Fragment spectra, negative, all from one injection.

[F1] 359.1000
135.046 100 C8H7O2-
179.036 31
198.714 9
Annotation: Ion C15H19O10-, likely [M-H]- of C15H20O10; structure open. This scan alone may not settle the call. Confidence 0.71. RT 61 s. Energy setting: 30.

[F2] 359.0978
123.044 24 C7H7O2-
135.045 100 C8H7O2-
179.036 42 C9H7O4-
Annotation: Ion C15H19O10-, likely [M-H]- of C15H20O10; structure open. Confidence 0.77. RT 62 s. Energy setting: 30.

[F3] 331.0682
125.025 61 C6H5O3-
168.006 100 C7H4O5-•
Annotation: Ion C13H15O10-, likely [M-H]- of C13H16O10; structure open. This scan alone may not settle the call. Confidence 0.89. RT 64 s. Energy setting: 30.

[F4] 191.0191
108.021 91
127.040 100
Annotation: Ion formula C6H7O7-; adduct and structure open. This scan alone may not settle the call. The spectrum may be mixed. RT 68 s. Energy setting: 30.

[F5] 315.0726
108.022 100 C6H4O2-•
152.010 52 C7H4O4-•
Annotation: [M-H]- of C13H16O9; probably gentisic acid 5-O-beta-glucoside, O=C(O)c1cc(OC2OC(CO)C(O)C(O)C2O)ccc1O or a near isomer. Confidence 0.72. RT 68 s. Energy setting: 30.
Possible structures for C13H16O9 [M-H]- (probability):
gentisic acid 5-O-beta-glucoside, O=C(O)c1cc(OC2OC(CO)C(O)C(O)C2O)ccc1O (0.18)
2,5-dihydroxybenzoic acid 2-O-glucoside, O=C(O)c1cc(O)ccc1OC1OC(CO)C(O)C(O)C1O (0.04)
not listed (0.78)

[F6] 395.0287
108.021 98 C6H4O2-•
118.258 36
153.020 100 C7H5O4-
Annotation: Ion C13H15O12S-, likely [M-H]- of C13H16O12S; structure open. This scan alone may not settle the call. Confidence 0.92. RT 70 s. Energy setting: 30.

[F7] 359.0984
123.045 41 C7H7O2-
135.044 100 C8H7O2-
179.037 68
197.046 58 C9H9O5-
Annotation: Tentatively O=C(O)C(O)Cc1ccc(OC2OC(CO)C(O)C(O)C2O)c(O)c1 or a related isomer (C15H20O10, [M-H]-). Confidence 0.51. RT 72 s. Energy setting: 30.

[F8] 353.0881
133.085 15
135.043 70
191.055 100 C7H11O6-
Annotation: [M-H]- of C16H18O9; probably Chlorogenic Acid, O=C(C=Cc1ccc(O)c(O)c1)OC1CC(O)(C(=O)O)CC(O)C1O or a near isomer. Class: Cinnamic acids and derivatives. This scan alone may not settle the call. Confidence 0.78. RT 73 s. Energy setting: 30.
Possible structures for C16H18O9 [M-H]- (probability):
Chlorogenic Acid, O=C(C=Cc1ccc(O)c(O)c1)OC1CC(O)(C(=O)O)CC(O)C1O (0.43)
1-Caffeoylquinic acid, O=C(C=Cc1ccc(O)c(O)c1)OC1(C(=O)O)CC(O)C(O)C(O)C1 (0.05)
O=C(C=Cc1ccc(O)c(O)c1)OC1CC(O)CC(O)(C(=O)O)C1O (0.04)
not listed (0.48)

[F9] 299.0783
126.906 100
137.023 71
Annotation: Tentative composition C13H15O8-. This ion alone may not settle the call. Some main peaks are unassigned, so the spectrum may be mixed. RT 76 s. Energy setting: 30.

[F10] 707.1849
179.035 28 C9H7O4-
191.055 33
353.088 100 C16H17O9-
Annotation: Ion formula C32H35O18-; adduct and structure open. Confidence 1.00. RT 78 s. Energy setting: 30.

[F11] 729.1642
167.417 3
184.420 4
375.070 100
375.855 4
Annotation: Ion formula C32H34NaO18-; adduct and structure open. This ion alone may not settle the call. Confidence 0.97. RT 79 s. Energy setting: 30.

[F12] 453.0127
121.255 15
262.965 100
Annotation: Likely inorganic or metal-containing ion. This scan alone may not settle the call. Confidence 0.78. RT 79 s. Energy setting: 30.

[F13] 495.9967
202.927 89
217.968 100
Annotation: Likely inorganic or metal-containing ion. This scan alone may not settle the call. Confidence 0.78. RT 80 s. Energy setting: 30.

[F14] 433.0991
125.024 21 C6H5O3-
149.996 15
168.006 100 C7H4O5-•
301.057 12 C12H13O9-
433.100 49 precursor
Annotation: Tentative composition C17H21O13-. Confidence 0.67. RT 80 s. Energy setting: 30.

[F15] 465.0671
179.034 79 C9H7O4-
191.056 100 C7H11O6-
201.017 42 C9H4F3O2-
375.070 67
Annotation: Tentative composition C18H16F3O11-. This ion alone may not settle the call. Confidence 0.80. RT 83 s. Energy setting: 30.

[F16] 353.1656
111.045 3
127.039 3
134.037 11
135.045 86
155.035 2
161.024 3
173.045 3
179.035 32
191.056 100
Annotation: Candidate ion formulas, none certain: C15H29O7S-, score 0.54. If right, neutral C15H30O7S, [M-H]-. If C15H29O7S-: fragment formulas: 191.056 C7H11O6-, 179.035 C9H7O4-, 135.045 C8H7O2-. The spectrum may be mixed. RT 87 s. Energy setting: 30.

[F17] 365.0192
108.021 16 C6H4O2-•
109.029 50 C6H5O2-
122.975 12 C2H3O4S-
135.009 5
153.019 85 C7H5O4-
210.992 100 C5H7O7S-
285.061 5 C12H13O8- loss of SO3
347.011 12
Annotation: Ion formula C12H13O11S-; adduct and structure open. This scan alone may not settle the call. Confidence 0.98. RT 88 s. Energy setting: 30.

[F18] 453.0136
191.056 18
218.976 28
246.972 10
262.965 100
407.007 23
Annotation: Likely inorganic or metal-containing ion. Confidence 0.80. RT 89 s. Energy setting: 30.

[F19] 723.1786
179.034 20 C9H7O4-
191.056 30 C7H11O6-
353.089 100 C16H17O9-
369.081 8 C16H17O10-
Annotation: Tentative composition C32H35O19-. Class: Organooxygen compounds. Confidence 0.64. RT 90 s. Energy setting: 30.

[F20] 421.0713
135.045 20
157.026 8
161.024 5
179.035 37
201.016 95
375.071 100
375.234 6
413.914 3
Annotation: Candidate ion formulas, none certain: C19H18O9P-, score 0.47. RT 92 s. Energy setting: 30.

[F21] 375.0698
133.030 3
134.013 3
134.038 20 C8H6O2-•
135.045 41 C8H7O2-
157.027 34 C8H6NaO2-
161.025 10
179.035 55 C9H7O4- caffeate
201.017 100 C9H6NaO4-
215.031 4
297.338 3
375.071 20 precursor
Annotation: Likely Chlorogenic Acid, O=C(C=Cc1ccc(O)c(O)c1)OC1CC(O)(C(=O)O)CC(O)C1O (C16H18O9, [M+Na-2H]-). Class: Cinnamic acids and derivatives. This ion alone may not settle the call. Confidence 0.80. RT 93 s. Energy setting: 30.

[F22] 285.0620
108.021 100 C6H4O2-•
152.012 83 C7H4O4-•
Annotation: Tentatively O=C(O)c1cc(OC2OCC(O)C(O)C2O)ccc1O or a related isomer (C12H14O8, [M-H]-). This scan alone may not settle the call. Confidence 0.52. RT 95 s. Energy setting: 30.
Possible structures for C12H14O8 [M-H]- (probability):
O=C(O)c1cc(OC2OCC(O)C(O)C2O)ccc1O (0.36)
2,3-dihydroxybenzoic acid, O=C(O)c1cccc(OC2OCC(O)C(O)C2O)c1O (0.03)
not listed (0.61)

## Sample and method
Sample origin: Ipomoea batatas
Instrument: Shimadzu LCMS-9030
This injection: extract: 80% methanol; material: leaves; strain: Atacama; method: reversed-phase C18, negative mode, Shimadzu LCMS-9030 qTOF; chromatography: Reversed phase; Shim pack Velox C18 (100 x 2.1 mm, 2.7 um); sample source: leaves Biological Replication
Data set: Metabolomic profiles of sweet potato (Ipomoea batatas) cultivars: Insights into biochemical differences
